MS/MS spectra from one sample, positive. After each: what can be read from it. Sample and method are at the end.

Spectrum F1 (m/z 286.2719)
216.084 / 29
202.086 / 15
132.994 / 19
108.959 / 10
91.052 / 14
88.100 / 5
88.075 / 63 "C4H10NO+"
87.065 / 48
80.065 / 30
77.038 / 85 "C6H5+"
75.027 / 30
72.076 / 31
70.065 / 100 "C4H8N+"
69.067 / 29
61.012 / 31
59.066 / 41
58.065 / 60 "C3H8N+"
57.069 / 79 "C4H9+"
57.056 / 50
56.045 / 19
55.053 / 63 "C4H7+"
55.041 / 67
Annotation?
Ion C17H36NO2+, likely [M+H]+ of C17H35NO2; structure open. Confidence 0.85. Eluted at 2.2 min.

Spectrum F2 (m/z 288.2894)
88.075 / 12 "C4H10NO+"
70.064 / 100 "C4H8N+"
68.048 / 29 "C4H6N+"
58.063 / 35 "C3H8N+"
57.069 / 79 "C4H9+"
56.048 / 16 "C3H6N+"
55.056 / 32
55.040 / 47
Identity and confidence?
Ion formula probably C17H38NO2+. Confidence 0.78. Eluted at 2.1 min.
Candidates for C17H34O2 [M+NH4]+, with the chance of each: Isopropyl myristate, CCCCCCCCCCCCCC(=O)OC(C)C, p=0.14; 7-Methyloctyl octanoate, CCCCCCCC(=O)OCCCCCCC(C)C, p=0.06; Nonyl octanoate, CCCCCCCCCOC(=O)CCCCCCC, p=0.05; octyl 7-methyloctanoate, CCCCCCCCOC(=O)CCCCCC(C)C, p=0.05; none of these, p=0.70

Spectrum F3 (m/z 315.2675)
143.080 / 7
131.089 / 7
130.078 / 5
129.073 / 12
127.050 / 9
115.055 / 5 "C9H7+"
107.083 / 6
105.069 / 39 "C8H9+"
103.054 / 7 "C8H7+"
95.084 / 12 "C7H11+"
93.070 / 8 "C7H9+"
91.054 / 100 "C7H7+"
82.075 / 6
81.069 / 25 "C6H9+"
79.053 / 49 "C6H7+"
78.043 / 8
77.037 / 43 "C6H5+"
67.054 / 53 "C5H7+"
65.039 / 6 "C5H5+"
55.054 / 61 "C4H7+"
55.015 / 8
53.038 / 6 "C4H5+"
What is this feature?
Ion C22H35O+, likely [M+H]+ of C22H34O; structure open. Confidence 0.73. Eluted at 2.2 min.

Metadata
Organism: Antarctic bacteria
Instrument: Agilent QTOF
Preparation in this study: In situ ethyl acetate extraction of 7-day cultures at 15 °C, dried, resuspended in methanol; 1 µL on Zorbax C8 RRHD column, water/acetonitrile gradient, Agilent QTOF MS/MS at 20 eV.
This injection: medium: CGA
Dataset: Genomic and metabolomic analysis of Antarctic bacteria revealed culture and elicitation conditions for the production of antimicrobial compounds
